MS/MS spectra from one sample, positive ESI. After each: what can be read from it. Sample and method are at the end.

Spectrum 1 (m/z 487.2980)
{"mz": [263.0466, 264.0551, 319.1094, 320.1149, 375.1720, 376.1749, 377.1791, 393.1822, 431.2343, 432.2375], "intensity": [39, 4, 74, 12, 100, 22, 4, 3, 15, 4], "assignment": ["C13H12O4P+", "", "C17H20O4P+ (C12H24 lost)", "", "C21H28O4P+ (C8H16 lost)", "", "", "", "C25H36O4P+ (C4H8 lost)", ""]}
Annotation: Tentatively CC(C)(C)c1cc2c(c(C(C)(C)C)c1)OP(=O)(O)Oc1c(cc(C(C)(C)C)cc1C(C)(C)C)C2 (C29H43O4P, [M+H]+). Likely class: Organic phosphoric acids and derivatives. Estimated probability 0.53. Elutes at 494 s.
Possible structures for C29H43O4P [M+H]+ (probability): CC(C)(C)c1cc2c(c(C(C)(C)C)c1)OP(=O)(O)Oc1c(cc(C(C)(C)C)cc1C(C)(C)C)C2: 0.53 | CC(C)(C)c1ccc2c(C(C)(C)C)c1Cc1c(C(C)(C)C)ccc(c1C(C)(C)C)OP(=O)(O)O2: 0.04 | COP1(=O)Oc2c(cc(C(C)(C)C)cc2C(C)(C)C)-c2cc(C(C)(C)C)cc(C(C)(C)C)c2O1: 0.04 | CC(C)(C)c1cc2c(c(C(C)(C)C)c1)Cc1c(cc(C(C)(C)C)cc1C(C)(C)C)OP(=O)(O)O2: 0.04 | other: 0.35

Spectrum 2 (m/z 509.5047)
{"mz": [225.2350, 226.2164, 243.2454, 253.2645, 254.2477, 255.2530, 271.2741, 281.2969, 282.2797, 283.2809, 299.3041, 310.3106, 311.3127, 507.3326], "intensity": [5, 25, 6, 15, 100, 18, 15, 12, 88, 18, 18, 16, 4, 6], "assignment": ["", "C14H28NO+", "", "C16H33N2+", "C16H32NO+", "", "C16H35N2O+", "", "C18H36NO+", "", "C18H39N2O+", "C20H40NO+ (C12H25NO lost)", "", ""]}
Annotation: [M+H]+ of C32H64N2O2; a weak lead is N-[2-(tetradecanoylamino)ethyl]hexadecanamide, CCCCCCCCCCCCCCCC(=O)NCCNC(=O)CCCCCCCCCCCCC or something close to it. Estimated probability 0.50. Elutes at 670 s.
Possible structures for C32H64N2O2 [M+H]+ (probability): N-[2-(tetradecanoylamino)ethyl]hexadecanamide, CCCCCCCCCCCCCCCC(=O)NCCNC(=O)CCCCCCCCCCCCC: 0.50 | other: 0.50

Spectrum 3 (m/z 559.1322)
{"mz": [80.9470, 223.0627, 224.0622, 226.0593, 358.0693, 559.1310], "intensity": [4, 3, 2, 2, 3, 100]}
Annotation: Reads as siloxane background ion. A better scan would help confirm this. Estimated probability 0.93. Elutes at 540 s.

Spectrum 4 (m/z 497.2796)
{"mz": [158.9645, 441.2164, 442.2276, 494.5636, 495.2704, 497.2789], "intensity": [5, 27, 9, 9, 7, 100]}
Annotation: The ion is C28H43NaO4P+. This ion alone may not settle the call. Elutes at 505 s.

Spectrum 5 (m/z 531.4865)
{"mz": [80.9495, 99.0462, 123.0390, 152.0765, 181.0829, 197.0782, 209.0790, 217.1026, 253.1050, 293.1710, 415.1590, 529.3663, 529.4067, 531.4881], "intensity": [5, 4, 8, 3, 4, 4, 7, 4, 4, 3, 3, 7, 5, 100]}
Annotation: The ion is C32H64N2NaO2+. This ion alone may not settle the call. Elutes at 672 s.

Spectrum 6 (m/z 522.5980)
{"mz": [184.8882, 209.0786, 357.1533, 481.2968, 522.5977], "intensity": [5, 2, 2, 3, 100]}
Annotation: Tentative composition C36H76N+. Elutes at 593 s.

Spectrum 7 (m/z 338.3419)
{"mz": [83.0857, 93.0698, 95.0860, 97.0645, 97.1010, 100.0754, 107.0855, 109.1010, 114.0911, 121.1005, 135.1162, 149.1320, 303.3049, 338.3408], "intensity": [99, 52, 70, 57, 100, 66, 63, 60, 44, 80, 82, 72, 52, 65], "assignment": ["C6H11+", "C7H9+", "C7H11+", "C6H9O+", "C7H13+", "C5H10NO+", "C8H11+", "C8H13+", "C6H12NO+", "C9H13+", "C10H15+", "C11H17+ (C11H27NO lost)", "C22H39+ (H2O + NH3 lost)", "C22H44NO+ (precursor)"]}
Annotation: Likely formula C22H43NO ([M+H]+, ion C22H44NO+). Likely class: Fatty Acyls. Estimated probability 0.96. Elutes at 585 s.

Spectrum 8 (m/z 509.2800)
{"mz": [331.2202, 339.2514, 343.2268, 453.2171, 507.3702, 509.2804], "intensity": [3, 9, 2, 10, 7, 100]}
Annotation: Tentative composition C29H43NaO4P+. This ion alone may not settle the call. Elutes at 492 s.

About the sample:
Species: Homo sapiens
MS platform: maXis
Preparation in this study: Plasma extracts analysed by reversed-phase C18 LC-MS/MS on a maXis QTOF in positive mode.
Method: C18 reversed phase, positive mode, maXis QTOF
Material: blood plasma
Data set: ONR - Human-Plasma - QTOF
